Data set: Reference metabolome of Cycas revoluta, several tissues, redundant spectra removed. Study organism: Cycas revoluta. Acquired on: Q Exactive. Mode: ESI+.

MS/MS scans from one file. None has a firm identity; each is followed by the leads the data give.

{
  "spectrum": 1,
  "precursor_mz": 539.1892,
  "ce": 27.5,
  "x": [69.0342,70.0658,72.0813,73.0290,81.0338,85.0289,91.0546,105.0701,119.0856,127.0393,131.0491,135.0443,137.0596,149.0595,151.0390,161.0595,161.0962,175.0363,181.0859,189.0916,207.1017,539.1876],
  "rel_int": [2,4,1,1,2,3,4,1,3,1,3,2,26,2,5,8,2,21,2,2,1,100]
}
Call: Low-mass fragments fit 127.0393 C6H7O3+, 119.0856 C9H11+, 105.0701 C8H9+, 91.0546 C7H7+, 85.0289 C4H5O2+, 81.0338 C5H5O+, 73.0290 C3H5O2+, 72.0813 C4H10N+, 70.0658 C4H8N+, 69.0342 C4H5O+. No formula scored well. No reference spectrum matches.

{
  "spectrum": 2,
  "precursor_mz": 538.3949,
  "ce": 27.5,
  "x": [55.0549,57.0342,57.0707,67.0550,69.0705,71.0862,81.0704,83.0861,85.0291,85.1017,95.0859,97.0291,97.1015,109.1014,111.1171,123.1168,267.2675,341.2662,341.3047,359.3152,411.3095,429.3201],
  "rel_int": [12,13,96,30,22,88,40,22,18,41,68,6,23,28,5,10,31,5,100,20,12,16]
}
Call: Likely the lipid MGMG 18:0 (C27H52O9, [M+NH4]+). Estimated probability 0.83.
Assigned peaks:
- 55.0549 C4H7+
- 57.0342 C3H5O+
- 57.0707 C4H9+
- 67.0550 C5H7+
- 69.0705 C5H9+
- 71.0862 C5H11+
- 81.0704 C6H9+
- 83.0861 C6H11+
- 85.0291 C4H5O2+
- 85.1017 C6H13+
- 95.0859 C7H11+
- 97.0291 C5H5O2+
- 97.1015 C7H13+
- 109.1014 C8H13+
- 111.1171 C8H15+
- 123.1168 C9H15+
- 267.2675 C18H35O+
- 341.3047 C21H41O3+
- 359.3152 C21H43O4+
- 411.3095 C24H43O5+
- 429.3201 C24H45O6+

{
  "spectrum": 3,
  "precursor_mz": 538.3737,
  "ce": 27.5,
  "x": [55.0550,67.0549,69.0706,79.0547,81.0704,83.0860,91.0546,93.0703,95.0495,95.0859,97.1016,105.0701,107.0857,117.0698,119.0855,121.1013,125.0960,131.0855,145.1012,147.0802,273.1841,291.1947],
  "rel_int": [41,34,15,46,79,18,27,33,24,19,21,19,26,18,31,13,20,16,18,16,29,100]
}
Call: Tentative composition C30H52NO7+. Estimated probability 0.76.
Assigned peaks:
- 55.0550 C4H7+
- 67.0549 C5H7+
- 69.0706 C5H9+
- 79.0547 C6H7+
- 81.0704 C6H9+
- 83.0860 C6H11+
- 91.0546 C7H7+
- 93.0703 C7H9+
- 95.0495 C6H7O+
- 95.0859 C7H11+
- 97.1016 C7H13+
- 105.0701 C8H9+
- 107.0857 C8H11+
- 117.0698 C9H9+
- 119.0855 C9H11+
- 121.1013 C9H13+
- 125.0960 C8H13O+
- 131.0855 C10H11+
- 145.1012 C11H13+
- 147.0802 C10H11O+
- 273.1841 C18H25O2+
- 291.1947 C18H27O3+

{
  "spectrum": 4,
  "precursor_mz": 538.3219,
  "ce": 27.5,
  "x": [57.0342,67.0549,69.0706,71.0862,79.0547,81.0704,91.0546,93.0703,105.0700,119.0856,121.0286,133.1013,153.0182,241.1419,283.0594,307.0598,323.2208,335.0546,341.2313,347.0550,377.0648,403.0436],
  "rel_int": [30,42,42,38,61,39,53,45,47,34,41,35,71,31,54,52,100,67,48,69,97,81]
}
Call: Low-mass fragments fit 133.1013 C10H13+, 119.0856 C9H11+, 105.0700 C8H9+, 93.0703 C7H9+, 91.0546 C7H7+, 81.0704 C6H9+, 79.0547 C6H7+, 71.0862 C5H11+, 69.0706 C5H9+, 67.0549 C5H7+. No formula scored well. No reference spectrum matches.

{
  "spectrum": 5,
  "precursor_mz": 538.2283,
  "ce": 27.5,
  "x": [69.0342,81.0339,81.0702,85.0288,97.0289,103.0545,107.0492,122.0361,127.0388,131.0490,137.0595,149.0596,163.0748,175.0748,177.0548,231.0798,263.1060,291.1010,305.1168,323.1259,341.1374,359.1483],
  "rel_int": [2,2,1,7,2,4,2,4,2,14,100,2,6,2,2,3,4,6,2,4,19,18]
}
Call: [M+NH4]+ of C26H32O11; a weak lead is Matairesinoside, COc1cc(CC2COC(=O)C2Cc2ccc(OC3OC(CO)C(O)C(O)C3O)c(OC)c2)ccc1O or something close to it. Estimated probability 0.51.
Possible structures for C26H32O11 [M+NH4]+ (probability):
- Matairesinoside, COc1cc(CC2COC(=O)C2Cc2ccc(OC3OC(CO)C(O)C(O)C3O)c(OC)c2)ccc1O: 0.51
- Styraxlignolide d, COc1cc(CC2C(=O)OCC2Cc2ccc(OC3OC(CO)C(O)C(O)C3O)c(OC)c2)ccc1O: 0.08
- other: 0.41
Assigned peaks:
- 85.0288 C4H5O2+
- 103.0545 C8H7+
- 131.0490 C9H7O+
- 137.0595 C8H9O2+
- 163.0748 C10H11O2+
- 263.1060 C18H15O2+
- 291.1010 C19H15O3+
- 341.1374 C20H21O5+
- 359.1483 C20H23O6+

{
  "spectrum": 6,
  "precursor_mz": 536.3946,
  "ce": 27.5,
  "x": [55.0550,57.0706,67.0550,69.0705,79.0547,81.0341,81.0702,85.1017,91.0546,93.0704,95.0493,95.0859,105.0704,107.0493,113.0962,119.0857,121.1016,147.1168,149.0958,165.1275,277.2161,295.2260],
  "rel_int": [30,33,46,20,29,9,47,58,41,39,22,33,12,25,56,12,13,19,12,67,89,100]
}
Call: Tentative composition C31H54NO6+. Estimated probability 0.85.
Assigned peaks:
- 55.0550 C4H7+
- 57.0706 C4H9+
- 67.0550 C5H7+
- 69.0705 C5H9+
- 79.0547 C6H7+
- 81.0341 C5H5O+
- 81.0702 C6H9+
- 85.1017 C6H13+
- 91.0546 C7H7+
- 93.0704 C7H9+
- 95.0493 C6H7O+
- 95.0859 C7H11+
- 105.0704 C8H9+
- 107.0493 C7H7O+
- 113.0962 C7H13O+
- 119.0857 C9H11+
- 121.1016 C9H13+
- 147.1168 C11H15+
- 149.0958 C10H13O+
- 165.1275 C11H17O+
- 277.2161 C18H29O2+
- 295.2260 C18H31O3+

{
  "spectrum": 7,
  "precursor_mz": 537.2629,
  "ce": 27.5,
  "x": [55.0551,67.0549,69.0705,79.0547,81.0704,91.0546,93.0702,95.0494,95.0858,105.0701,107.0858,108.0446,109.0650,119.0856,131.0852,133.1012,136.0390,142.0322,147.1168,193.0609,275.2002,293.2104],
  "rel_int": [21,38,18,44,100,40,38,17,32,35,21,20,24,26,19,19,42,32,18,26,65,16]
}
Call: Low-mass fragments fit 147.1168 C11H15+, 133.1012 C10H13+, 131.0852 C10H11+, 119.0856 C9H11+, 109.0650 C7H9O+, 108.0446 C6H6NO+, 107.0858 C8H11+, 105.0701 C8H9+, 95.0858 C7H11+, 95.0494 C6H7O+, 93.0702 C7H9+, 91.0546 C7H7+, 81.0704 C6H9+, 79.0547 C6H7+, 69.0705 C5H9+, 67.0549 C5H7+. Formula candidates: C27H41N2O7S+, score 0.35. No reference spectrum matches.

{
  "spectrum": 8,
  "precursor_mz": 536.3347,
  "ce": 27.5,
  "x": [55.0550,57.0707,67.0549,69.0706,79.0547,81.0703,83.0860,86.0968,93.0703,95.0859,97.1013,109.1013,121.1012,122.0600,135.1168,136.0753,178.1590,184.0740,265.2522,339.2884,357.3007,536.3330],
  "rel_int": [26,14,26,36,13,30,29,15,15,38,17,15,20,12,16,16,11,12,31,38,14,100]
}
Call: Formula candidates: C26H51NO8P+, score 0.67. Top candidate: [M+H]+ of C26H50NO8P. Assuming C26H51NO8P+: peaks explained: 357.3007 C21H41O4+, 339.2884 C21H39O3+, 265.2522 C18H33O+, 184.0740 C5H15NO4P+, 178.1590 C12H20N+, 136.0753 C8H10NO+, 135.1168 C10H15+, 122.0600 C7H8NO+, 121.1012 C9H13+, 109.1013 C8H13+, 97.1013 C7H13+, 95.0859 C7H11+, 93.0703 C7H9+, 86.0968 C5H12N+, 83.0860 C6H11+, 81.0703 C6H9+, 79.0547 C6H7+, 69.0706 C5H9+, 67.0549 C5H7+, 57.0707 C4H9+, 55.0550 C4H7+. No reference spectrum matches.

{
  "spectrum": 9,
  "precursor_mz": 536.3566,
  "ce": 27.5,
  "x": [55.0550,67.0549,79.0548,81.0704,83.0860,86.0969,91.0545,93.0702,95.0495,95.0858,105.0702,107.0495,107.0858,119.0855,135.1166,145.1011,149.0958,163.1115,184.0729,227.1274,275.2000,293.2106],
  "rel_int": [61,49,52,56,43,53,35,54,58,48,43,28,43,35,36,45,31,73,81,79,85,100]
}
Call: Low-mass fragments fit 145.1011 C11H13+, 135.1166 C10H15+, 119.0855 C9H11+, 107.0858 C8H11+, 107.0495 C7H7O+, 105.0702 C8H9+, 95.0858 C7H11+, 95.0495 C6H7O+, 93.0702 C7H9+, 91.0545 C7H7+, 86.0969 C5H12N+, 83.0860 C6H11+, 81.0704 C6H9+, 79.0548 C6H7+, 67.0549 C5H7+. Formula candidates: C30H50NO7+, score 0.25. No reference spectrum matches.

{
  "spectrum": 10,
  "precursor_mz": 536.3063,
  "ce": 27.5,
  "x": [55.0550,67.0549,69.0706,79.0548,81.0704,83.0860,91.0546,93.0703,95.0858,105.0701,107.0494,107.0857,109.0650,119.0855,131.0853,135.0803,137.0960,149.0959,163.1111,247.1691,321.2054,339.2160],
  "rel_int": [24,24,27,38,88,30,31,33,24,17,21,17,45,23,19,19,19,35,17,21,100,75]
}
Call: C25H46NO11+; most likely C25H42O11 as [M+NH4]+. No structure assigned. Estimated probability 0.94.
Assigned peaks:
- 55.0550 C4H7+
- 67.0549 C5H7+
- 69.0706 C5H9+
- 79.0548 C6H7+
- 81.0704 C6H9+
- 83.0860 C6H11+
- 91.0546 C7H7+
- 93.0703 C7H9+
- 95.0858 C7H11+
- 105.0701 C8H9+
- 107.0494 C7H7O+
- 107.0857 C8H11+
- 109.0650 C7H9O+
- 119.0855 C9H11+
- 131.0853 C10H11+
- 135.0803 C9H11O+
- 137.0960 C9H13O+
- 149.0959 C10H13O+
- 163.1111 C11H15O+
- 247.1691 C16H23O2+
- 339.2160 C19H31O5+

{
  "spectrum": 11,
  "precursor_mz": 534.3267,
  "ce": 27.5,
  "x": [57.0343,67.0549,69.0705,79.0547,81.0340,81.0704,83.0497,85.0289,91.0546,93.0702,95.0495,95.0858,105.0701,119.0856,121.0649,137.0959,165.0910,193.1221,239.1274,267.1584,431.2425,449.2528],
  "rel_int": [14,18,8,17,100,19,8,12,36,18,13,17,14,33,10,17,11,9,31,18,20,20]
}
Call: C26H48NO10+; most likely C26H44O10 as [M+NH4]+. No structure assigned. Estimated probability 0.78.
Assigned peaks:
- 57.0343 C3H5O+
- 67.0549 C5H7+
- 69.0705 C5H9+
- 79.0547 C6H7+
- 81.0340 C5H5O+
- 81.0704 C6H9+
- 83.0497 C5H7O+
- 85.0289 C4H5O2+
- 91.0546 C7H7+
- 93.0702 C7H9+
- 95.0495 C6H7O+
- 95.0858 C7H11+
- 105.0701 C8H9+
- 119.0856 C9H11+
- 121.0649 C8H9O+
- 137.0959 C9H13O+
- 165.0910 C10H13O2+
- 193.1221 C12H17O2+
- 239.1274 C13H19O4+
- 267.1584 C15H23O4+
- 431.2425 C25H35O6+
- 449.2528 C25H37O7+ loss of CH11NO3

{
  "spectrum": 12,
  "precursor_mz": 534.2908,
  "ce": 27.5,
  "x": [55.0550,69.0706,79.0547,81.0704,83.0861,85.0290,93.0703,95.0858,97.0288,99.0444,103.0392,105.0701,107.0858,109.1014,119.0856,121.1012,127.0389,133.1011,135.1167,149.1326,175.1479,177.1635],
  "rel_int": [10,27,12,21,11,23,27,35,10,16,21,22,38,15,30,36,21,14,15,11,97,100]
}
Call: Formula candidates: C25H44NO11+, score 0.87. Top candidate: [M+NH4]+ of C25H40O11. Assuming C25H44NO11+: fragment formulas: 177.1635 C13H21+, 175.1479 C13H19+, 149.1326 C11H17+, 135.1167 C10H15+, 133.1011 C10H13+, 127.0389 C6H7O3+, 121.1012 C9H13+, 119.0856 C9H11+, 109.1014 C8H13+, 107.0858 C8H11+, 105.0701 C8H9+, 103.0392 C4H7O3+, 99.0444 C5H7O2+, 97.0288 C5H5O2+, 95.0858 C7H11+, 93.0703 C7H9+, 85.0290 C4H5O2+, 83.0861 C6H11+, 81.0704 C6H9+, 79.0547 C6H7+, 69.0706 C5H9+, 55.0550 C4H7+. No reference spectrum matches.

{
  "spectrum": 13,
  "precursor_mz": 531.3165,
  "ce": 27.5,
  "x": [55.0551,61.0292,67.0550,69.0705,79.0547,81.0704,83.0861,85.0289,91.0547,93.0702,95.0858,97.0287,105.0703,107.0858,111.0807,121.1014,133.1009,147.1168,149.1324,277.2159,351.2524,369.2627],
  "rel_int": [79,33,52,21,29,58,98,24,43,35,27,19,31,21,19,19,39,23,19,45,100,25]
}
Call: A weak lead: MGMG 18:3;O, C27H46O10, [M+H]+. Estimated probability 0.52.
Assigned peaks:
- 55.0551 C4H7+
- 61.0292 C2H5O2+
- 67.0550 C5H7+
- 69.0705 C5H9+
- 79.0547 C6H7+
- 81.0704 C6H9+
- 83.0861 C6H11+
- 85.0289 C4H5O2+
- 91.0547 C7H7+
- 93.0702 C7H9+
- 95.0858 C7H11+
- 97.0287 C5H5O2+
- 105.0703 C8H9+
- 107.0858 C8H11+
- 111.0807 C7H11O+
- 121.1014 C9H13+
- 133.1009 C10H13+
- 147.1168 C11H15+
- 149.1324 C11H17+
- 277.2159 C18H29O2+
- 351.2524 C21H35O4+
- 369.2627 C21H37O5+

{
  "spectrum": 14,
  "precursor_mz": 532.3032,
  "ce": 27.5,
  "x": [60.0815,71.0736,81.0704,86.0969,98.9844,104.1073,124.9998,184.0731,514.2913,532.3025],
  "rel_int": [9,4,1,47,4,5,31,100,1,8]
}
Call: A weak lead: PC 18:3, C26H46NO8P, [M+H]+. Estimated probability 0.51.
Assigned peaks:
- 60.0815 C3H10N+
- 86.0969 C5H12N+
- 104.1073 C5H14NO+
- 124.9998 C2H6O4P+
- 184.0731 C5H15NO4P+
- 532.3025 precursor

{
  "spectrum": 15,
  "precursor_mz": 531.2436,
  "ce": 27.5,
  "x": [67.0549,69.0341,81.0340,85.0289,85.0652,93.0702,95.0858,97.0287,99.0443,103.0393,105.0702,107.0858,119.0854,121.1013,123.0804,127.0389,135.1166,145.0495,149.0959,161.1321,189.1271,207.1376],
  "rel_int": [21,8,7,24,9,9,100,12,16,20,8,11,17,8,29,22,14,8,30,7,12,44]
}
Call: C25H39O12+; most likely C25H38O12 as [M+H]+. No structure assigned. Estimated probability 0.87.
Assigned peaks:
- 67.0549 C5H7+
- 69.0341 C4H5O+
- 81.0340 C5H5O+
- 85.0289 C4H5O2+
- 85.0652 C5H9O+
- 93.0702 C7H9+
- 95.0858 C7H11+
- 97.0287 C5H5O2+
- 99.0443 C5H7O2+
- 103.0393 C4H7O3+
- 105.0702 C8H9+
- 107.0858 C8H11+
- 119.0854 C9H11+
- 121.1013 C9H13+
- 123.0804 C8H11O+
- 127.0389 C6H7O3+
- 135.1166 C10H15+
- 145.0495 C6H9O4+
- 149.0959 C10H13O+
- 161.1321 C12H17+
- 189.1271 C13H17O+
- 207.1376 C13H19O2+

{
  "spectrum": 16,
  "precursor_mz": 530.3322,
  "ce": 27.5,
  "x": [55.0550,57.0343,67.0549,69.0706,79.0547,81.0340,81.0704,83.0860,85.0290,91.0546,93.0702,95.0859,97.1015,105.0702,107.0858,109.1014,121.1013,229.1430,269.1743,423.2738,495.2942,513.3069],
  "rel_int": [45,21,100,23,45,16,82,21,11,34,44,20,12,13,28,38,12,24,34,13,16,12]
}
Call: C27H48NO9+; most likely C27H44O9 as [M+NH4]+. No structure assigned. Estimated probability 0.81.
Assigned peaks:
- 55.0550 C4H7+
- 57.0343 C3H5O+
- 67.0549 C5H7+
- 69.0706 C5H9+
- 79.0547 C6H7+
- 81.0340 C5H5O+
- 81.0704 C6H9+
- 83.0860 C6H11+
- 85.0290 C4H5O2+
- 91.0546 C7H7+
- 93.0702 C7H9+
- 95.0859 C7H11+
- 97.1015 C7H13+
- 105.0702 C8H9+
- 107.0858 C8H11+
- 109.1014 C8H13+
- 121.1013 C9H13+
- 229.1430 C12H21O4+
- 269.1743 C15H25O4+
- 423.2738 C24H39O6+
- 495.2942 C27H43O8+ loss of H2O + NH3
- 513.3069 C27H45O9+ loss of NH3

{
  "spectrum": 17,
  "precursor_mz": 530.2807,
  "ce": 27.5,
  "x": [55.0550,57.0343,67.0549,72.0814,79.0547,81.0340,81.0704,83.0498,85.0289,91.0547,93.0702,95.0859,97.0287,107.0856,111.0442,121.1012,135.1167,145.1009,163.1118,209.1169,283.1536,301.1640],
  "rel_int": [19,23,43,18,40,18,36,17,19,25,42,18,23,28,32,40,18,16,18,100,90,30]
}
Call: C22H44NO13+; most likely C22H40O13 as [M+NH4]+. No structure assigned. Estimated probability 0.90.
Assigned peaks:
- 55.0550 C4H7+
- 57.0343 C3H5O+
- 67.0549 C5H7+
- 79.0547 C6H7+
- 81.0340 C5H5O+
- 81.0704 C6H9+
- 83.0498 C5H7O+
- 85.0289 C4H5O2+
- 91.0547 C7H7+
- 93.0702 C7H9+
- 95.0859 C7H11+
- 97.0287 C5H5O2+
- 107.0856 C8H11+
- 111.0442 C6H7O2+
- 121.1012 C9H13+
- 135.1167 C10H15+
- 145.1009 C11H13+
- 163.1118 C11H15O+
- 209.1169 C12H17O3+
- 283.1536 C15H23O5+

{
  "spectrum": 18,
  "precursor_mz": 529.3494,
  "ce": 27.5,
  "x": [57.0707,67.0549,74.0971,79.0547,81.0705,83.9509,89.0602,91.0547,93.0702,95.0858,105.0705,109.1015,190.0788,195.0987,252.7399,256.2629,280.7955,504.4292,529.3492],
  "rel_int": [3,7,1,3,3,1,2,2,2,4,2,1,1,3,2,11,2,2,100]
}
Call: Tentative composition C30H50NaO6+. Estimated probability 0.81.
Assigned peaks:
- 57.0707 C4H9+
- 67.0549 C5H7+
- 79.0547 C6H7+
- 81.0705 C6H9+
- 91.0547 C7H7+
- 93.0702 C7H9+
- 95.0858 C7H11+
- 105.0705 C8H9+
- 109.1015 C8H13+
- 190.0788 C15H10+•
- 195.0987 C9H16NaO3+
- 529.3492 precursor

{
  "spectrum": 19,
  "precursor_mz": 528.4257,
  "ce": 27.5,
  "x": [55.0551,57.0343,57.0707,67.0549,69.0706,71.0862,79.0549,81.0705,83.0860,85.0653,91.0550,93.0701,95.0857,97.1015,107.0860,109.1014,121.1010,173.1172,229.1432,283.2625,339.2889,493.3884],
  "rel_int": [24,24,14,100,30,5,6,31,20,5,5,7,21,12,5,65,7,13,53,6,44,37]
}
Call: Tentative composition C30H58NO6+.
Assigned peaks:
- 55.0551 C4H7+
- 57.0343 C3H5O+
- 57.0707 C4H9+
- 67.0549 C5H7+
- 69.0706 C5H9+
- 71.0862 C5H11+
- 79.0549 C6H7+
- 81.0705 C6H9+
- 83.0860 C6H11+
- 85.0653 C5H9O+
- 91.0550 C7H7+
- 93.0701 C7H9+
- 95.0857 C7H11+
- 97.1015 C7H13+
- 107.0860 C8H11+
- 109.1014 C8H13+
- 121.1010 C9H13+
- 173.1172 C9H17O3+
- 229.1432 C12H21O4+
- 283.2625 C18H35O2+
- 339.2889 C21H39O3+
- 493.3884 C30H53O5+ loss of H2O + NH3

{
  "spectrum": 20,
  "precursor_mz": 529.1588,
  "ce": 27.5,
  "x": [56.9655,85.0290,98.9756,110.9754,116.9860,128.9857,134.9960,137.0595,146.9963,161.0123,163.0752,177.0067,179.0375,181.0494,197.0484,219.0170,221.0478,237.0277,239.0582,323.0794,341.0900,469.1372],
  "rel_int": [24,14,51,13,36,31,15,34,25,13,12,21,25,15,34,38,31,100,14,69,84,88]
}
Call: Precursor loses C2H4O2 to 469.1372. Low-mass fragments fit 85.0290 C4H5O2+. No formula scored well. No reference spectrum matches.

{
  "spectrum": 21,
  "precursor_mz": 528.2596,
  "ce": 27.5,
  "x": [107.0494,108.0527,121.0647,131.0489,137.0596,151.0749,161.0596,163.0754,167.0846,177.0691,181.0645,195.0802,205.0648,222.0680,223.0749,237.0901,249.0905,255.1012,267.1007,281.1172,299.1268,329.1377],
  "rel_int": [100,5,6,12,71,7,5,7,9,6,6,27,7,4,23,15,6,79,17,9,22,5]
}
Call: Tentative composition C29H38NO8+. Estimated probability 0.60.
Assigned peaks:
- 107.0494 C7H7O+
- 121.0647 C8H9O+
- 131.0489 C9H7O+
- 137.0596 C8H9O2+
- 151.0749 C9H11O2+
- 161.0596 C10H9O2+
- 163.0754 C10H11O2+
- 177.0691 C14H9+
- 181.0645 C13H9O+
- 195.0802 C14H11O+
- 205.0648 C15H9O+
- 223.0749 C15H11O2+
- 249.0905 C17H13O2+
- 255.1012 C16H15O3+
- 267.1007 C17H15O3+
- 281.1172 C18H17O3+
- 299.1268 C18H19O4+
- 329.1377 C19H21O5+

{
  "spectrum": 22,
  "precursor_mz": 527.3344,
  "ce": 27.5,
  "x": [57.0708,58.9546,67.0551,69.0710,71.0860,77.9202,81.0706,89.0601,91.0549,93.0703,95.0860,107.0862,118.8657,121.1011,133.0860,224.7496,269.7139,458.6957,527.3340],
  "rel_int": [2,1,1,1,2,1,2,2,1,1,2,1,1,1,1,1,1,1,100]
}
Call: Tentative composition C30H48NaO6+. Estimated probability 0.89.
Assigned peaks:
- 57.0708 C4H9+
- 67.0551 C5H7+
- 71.0860 C5H11+
- 81.0706 C6H9+
- 91.0549 C7H7+
- 93.0703 C7H9+
- 95.0860 C7H11+
- 107.0862 C8H11+
- 121.1011 C9H13+
- 527.3340 precursor
